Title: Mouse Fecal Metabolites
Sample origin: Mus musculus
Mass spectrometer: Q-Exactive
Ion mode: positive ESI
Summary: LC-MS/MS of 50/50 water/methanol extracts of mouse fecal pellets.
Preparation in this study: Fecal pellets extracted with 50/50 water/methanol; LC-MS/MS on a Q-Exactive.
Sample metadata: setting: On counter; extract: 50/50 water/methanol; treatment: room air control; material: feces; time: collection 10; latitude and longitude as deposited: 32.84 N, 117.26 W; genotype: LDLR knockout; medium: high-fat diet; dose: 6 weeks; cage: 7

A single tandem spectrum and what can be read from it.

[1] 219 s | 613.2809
84.045: 16.1 C4H6NO+
126.022: 54.8 C2H8NO3S+
126.055: 77.8 C6H8NO2+
138.055: 18.9 C7H8NO2+
180.102: 24.4 C10H14NO2+
186.077: 12.5 C8H12NO4+
204.087: 56.2
208.064: 14.7 C7H14NO4S+
209.132: 24.2
227.143: 23.2 C16H19O+
319.241: 26.3
337.252: 55.1
338.255: 19.0
462.267: 100.0 C22H40NO9+
463.272: 32.3
480.278: 45.9 C22H42NO10+
481.280: 15.7
498.289: 14.1 C23H48NO6S2+
Result: C26H49N2O10S2+; most likely C26H45NO10S2 as [M+NH4]+. No structure assigned. Class: Steroids and steroid derivatives.
Structure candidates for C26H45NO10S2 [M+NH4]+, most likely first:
  3-Sulfocholyltaurine, CC(CCC(=O)NCCS(=O)(=O)O)C1CCC2C3C(O)CC4CC(OS(=O)(=O)O)CCC4(C)C3CC(O)C12C: 8%
  CC(CCC(=O)NCCS(=O)(=O)O)C1CCC2C3C(OS(=O)(=O)O)CC4CC(O)CCC4(C)C3CC(O)C12C: 6%
  not listed: 86%
